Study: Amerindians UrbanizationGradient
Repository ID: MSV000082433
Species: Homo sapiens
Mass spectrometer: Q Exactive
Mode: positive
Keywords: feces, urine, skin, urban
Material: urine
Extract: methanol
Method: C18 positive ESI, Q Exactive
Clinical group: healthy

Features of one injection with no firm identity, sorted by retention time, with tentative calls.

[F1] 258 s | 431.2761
76.0395 = 11; 81.0702 = 2 [C6H9+]; 95.0855 = 3 [C7H11+]; 107.0861 = 4 [C8H11+]; 145.1014 = 4 [C11H13+]; 147.1171 = 5 [C11H15+]; 157.1011 = 2 [C12H13+]; 158.0809 = 8; 199.1490 = 2 [C15H19+]; 213.1636 = 2 [C16H21+]; 227.1800 = 2 [C17H23+]; 319.2416 = 4; 320.2456 = 2; 337.2518 = 10; 338.2564 = 6; 412.2845 = 10; 413.2863 = 7; 431.2772 = 100 [C24H40NaO5+ (precursor)]
Assignment: Best ion formula, uncertain: C24H40NaO5+. (p = 0.75)

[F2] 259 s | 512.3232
121.1013 = 4 [C9H13+]; 135.1172 = 9 [C10H15+]; 141.0184 = 22 [C6H5O4+]; 173.1330 = 5 [C13H17+]; 187.1484 = 9 [C14H19+]; 189.1646 = 5 [C14H21+]; 201.1635 = 9 [C15H21+]; 227.1795 = 10 [C17H23+]; 257.2261 = 14 [C19H29+]; 283.2419 = 89 [C21H31+]; 284.2436 = 4; 301.2524 = 100 [C21H33O+]; 302.2561 = 4; 319.2635 = 24 [C21H35O2+]
Assignment: Ion C27H46NO8+, likely [M+NH4]+ of C27H42O8; structure open. Likely class: Steroids and steroid derivatives. A better scan would help confirm this. (p = 0.85).
Possible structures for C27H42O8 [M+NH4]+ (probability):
- 0.15 CC(=O)C1CCC2C3CCC4CC(OC5OC(C(=O)O)C(O)C(O)C5O)CCC4(C)C3CCC12C (in silico)
- 0.85 something else

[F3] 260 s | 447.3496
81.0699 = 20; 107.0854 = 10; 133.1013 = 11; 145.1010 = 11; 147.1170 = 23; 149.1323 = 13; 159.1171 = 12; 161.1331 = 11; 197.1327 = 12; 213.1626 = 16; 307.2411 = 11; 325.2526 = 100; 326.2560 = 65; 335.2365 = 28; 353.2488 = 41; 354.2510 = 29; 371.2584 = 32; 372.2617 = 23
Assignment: Low-mass fragments fit 161.1331 C12H17+, 159.1171 C12H15+, 149.1323 C11H17+, 147.1170 C11H15+, 145.1010 C11H13+, 133.1013 C10H13+, 107.0854 C8H11+, 81.0699 C6H9+.

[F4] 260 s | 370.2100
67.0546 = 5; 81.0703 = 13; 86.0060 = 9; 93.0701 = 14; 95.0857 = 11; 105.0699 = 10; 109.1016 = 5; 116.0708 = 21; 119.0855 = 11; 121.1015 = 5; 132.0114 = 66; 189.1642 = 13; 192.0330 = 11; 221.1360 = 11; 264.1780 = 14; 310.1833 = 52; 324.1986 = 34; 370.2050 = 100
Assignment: Low-mass fragments fit 121.1015 C9H13+, 119.0855 C9H11+, 116.0708 C5H10NO2+, 109.1016 C8H13+, 105.0699 C8H9+, 95.0857 C7H11+, 93.0701 C7H9+, 81.0703 C6H9+, 67.0546 C5H7+.

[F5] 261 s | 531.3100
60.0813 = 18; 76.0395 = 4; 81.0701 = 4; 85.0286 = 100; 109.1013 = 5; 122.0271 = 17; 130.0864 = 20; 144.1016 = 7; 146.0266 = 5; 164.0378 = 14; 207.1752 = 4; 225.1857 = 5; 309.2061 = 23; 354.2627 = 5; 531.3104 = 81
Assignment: Tentative formulas, best first: C26H47N2O7S+ (100% of fragment height). Low-mass fragments fit 130.0864 C6H12NO2+, 85.0286 C4H5O2+, 60.0813 C3H10N+. Often a marker: 85.0286 (the acylcarnitine marker); isomers are possible.

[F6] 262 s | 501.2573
59.0496 = 8 [C3H7O+]; 78.8765 = 2; 97.0264 = 2 [C3H6NaO2+]; 117.0917 = 2 [C6H13O2+]; 123.0553 = 20 [C6H7N2O+]; 139.0364 = 2 [C5H8NaO3+]; 145.0371 = 10 [C6H6N2NaO+]; 153.0570 = 1; 155.0317 = 6 [C5H8NaO4+]; 159.0762 = 1 [C6H11N2O3+]; 175.8515 = 1; 213.0399 = 2 [C9H9O6+]; 225.9192 = 1; 316.1279 = 1; 345.0835 = 3 [C15H16NNaO7+•]; 411.2248 = 15 [C22H32N2NaO4+ (C3H6O3 lost)]; 440.2392 = 2 [C24H35NNaO5+ (CH3NO2 lost)]; 501.2573 = 100 [C25H38N2NaO7+ (precursor)]
Assignment: Best ion formula, uncertain: C25H38N2NaO7+. Another ion of the same compound would help confirm this. (p = 0.59)

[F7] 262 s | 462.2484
85.0286 = 5 [C4H5O2+]; 146.0600 = 31 [C9H8NO+]; 148.0393 = 26 [C8H6NO2+]; 162.1125 = 6 [C7H16NO3+]; 284.2008 = 22 [C19H26NO+]; 286.2164 = 87 [C19H28NO+]; 312.1960 = 15 [C20H26NO2+]; 330.2068 = 100 [C20H28NO3+]; 331.2103 = 12; 462.2469 = 23 [C25H36NO7+ (precursor)]
Assignment: Best ion formula, uncertain: C25H36NO7+. Another ion of the same compound would help confirm this. (p = 0.71)

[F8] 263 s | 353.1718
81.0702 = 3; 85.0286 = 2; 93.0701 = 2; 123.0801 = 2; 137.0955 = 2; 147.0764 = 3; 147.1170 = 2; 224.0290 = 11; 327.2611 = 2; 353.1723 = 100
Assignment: Best ion formula, uncertain: C20H26NaO4+. A better scan would help confirm this.

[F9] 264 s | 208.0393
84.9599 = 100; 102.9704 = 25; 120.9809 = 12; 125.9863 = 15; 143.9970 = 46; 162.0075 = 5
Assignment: Probably not a sample metabolite as such: calcium adduct ion, CaC7H10N3O2+. (p = 0.80)

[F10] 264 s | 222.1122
58.0657 = 12 [C3H8N+]; 91.0540 = 6 [C7H7+]; 105.0336 = 100 [C7H5O+]; 106.0370 = 13; 119.0494 = 9 [C8H7O+]; 149.0235 = 33 [C8H5O3+ (C4H11N lost)]; 163.0752 = 5 [C10H11O2+ (C2H5NO lost)]; 177.0548 = 7 [C10H9O3+ (C2H7N lost)]; 178.1229 = 12 [C11H16NO+ (CO2 lost)]; 180.0655 = 8 [C9H10NO3+ (C3H6 lost)]; 181.0721 = 22; 222.1127 = 22 [C12H16NO3+ (precursor)]
Assignment: Ion formula C12H16NO3+; adduct and structure open. A better scan would help confirm this. (p = 0.97)

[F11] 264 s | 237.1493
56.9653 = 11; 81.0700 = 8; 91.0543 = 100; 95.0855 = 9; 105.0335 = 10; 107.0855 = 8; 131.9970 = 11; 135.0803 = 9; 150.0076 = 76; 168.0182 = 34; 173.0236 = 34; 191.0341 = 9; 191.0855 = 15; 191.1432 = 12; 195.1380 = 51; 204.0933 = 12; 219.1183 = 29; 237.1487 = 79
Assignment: Ion formula C14H21O3+; adduct and structure open.

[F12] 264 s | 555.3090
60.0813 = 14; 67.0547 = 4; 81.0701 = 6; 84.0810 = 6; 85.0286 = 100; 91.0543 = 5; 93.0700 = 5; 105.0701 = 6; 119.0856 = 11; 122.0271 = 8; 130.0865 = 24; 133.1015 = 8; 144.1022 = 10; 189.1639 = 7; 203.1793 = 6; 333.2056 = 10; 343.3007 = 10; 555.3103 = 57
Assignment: Tentative formulas, best first: C28H47N2O7S+ (100% of fragment height). Low-mass fragments fit 144.1022 C7H14NO2+, 133.1015 C10H13+, 130.0865 C6H12NO2+, 119.0856 C9H11+, 105.0701 C8H9+, 93.0700 C7H9+, 91.0543 C7H7+, 85.0286 C4H5O2+, 84.0810 C5H10N+, 81.0701 C6H9+, 60.0813 C3H10N+. Often a marker: 85.0286 (the acylcarnitine marker); isomers are possible.

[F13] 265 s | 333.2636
57.0705 = 47 [C4H9+]; 67.0547 = 42 [C5H7+]; 69.0703 = 20 [C5H9+]; 81.0701 = 71 [C6H9+]; 85.0651 = 19 [C5H9O+]; 85.1014 = 26 [C6H13+]; 95.0856 = 61 [C7H11+]; 107.0859 = 17 [C8H11+]; 109.1013 = 44 [C8H13+]; 113.0961 = 34 [C7H13O+]; 121.1013 = 26 [C9H13+]; 123.1168 = 23 [C9H15+]; 127.1120 = 25 [C8H15O+]; 133.1012 = 22 [C10H13+]; 135.1168 = 29 [C10H15+]; 187.1325 = 20 [C10H19O3+]; 261.2200 = 19; 279.2319 = 100 [C18H31O2+ (3 H2O lost)]
Assignment: Ion C18H37O5+, likely [M+H]+ of C18H36O5; structure open. (p = 0.98).
Possible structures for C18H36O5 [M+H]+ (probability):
- 0.09 9,11,12-trihydroxyoctadecanoic acid, CCCCCCC(O)C(O)CC(O)CCCCCCCC(=O)O
- 0.06 10,11,12-trihydroxyoctadecanoic acid, CCCCCCC(O)C(O)C(O)CCCCCCCCC(=O)O
- 0.05 9,10,12-trihydroxyoctadecanoic acid, CCCCCCC(O)CC(O)C(O)CCCCCCCC(=O)O
- 0.80 something else

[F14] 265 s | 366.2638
60.0814 = 20 [C3H10N+]; 81.0702 = 11 [C6H9+]; 85.0286 = 100 [C4H5O2+]; 95.0856 = 12 [C7H11+]; 121.1011 = 9 [C9H13+]; 163.1473 = 7; 366.2646 = 57 [C21H36NO4+ (precursor)]
Assignment: Tentatively the lipid CAR 14:3 (C21H35NO4, [M+H]+). (p = 0.68)

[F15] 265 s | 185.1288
83.0858 = 8 [C6H11+]; 84.9599 = 31; 98.0602 = 7 [C5H8NO+ (C4H9NO lost)]; 100.0758 = 8 [C5H10NO+ (C4H7NO lost)]; 102.9704 = 8; 109.0649 = 5 [C7H9O+ (C2H8N2O lost)]; 125.1075 = 25 [C7H13N2+ (C2H4O2 lost)]; 126.0915 = 100 [C7H12NO+ (C2H5NO lost)]; 143.1181 = 14 [C7H15N2O+ (C2H2O lost)]; 143.9970 = 5; 162.0077 = 8; 185.1288 = 20 [C9H17N2O2+ (precursor)]
Assignment: Ion C9H17N2O2+, likely [M+H]+ of C9H16N2O2; structure open. (p = 0.87).
Possible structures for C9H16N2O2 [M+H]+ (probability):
- 0.51 N-[3-(2-oxopyrrolidin-1-yl)propyl]acetamide, CC(=O)NCCCN1CCCC1=O
- 0.49 something else
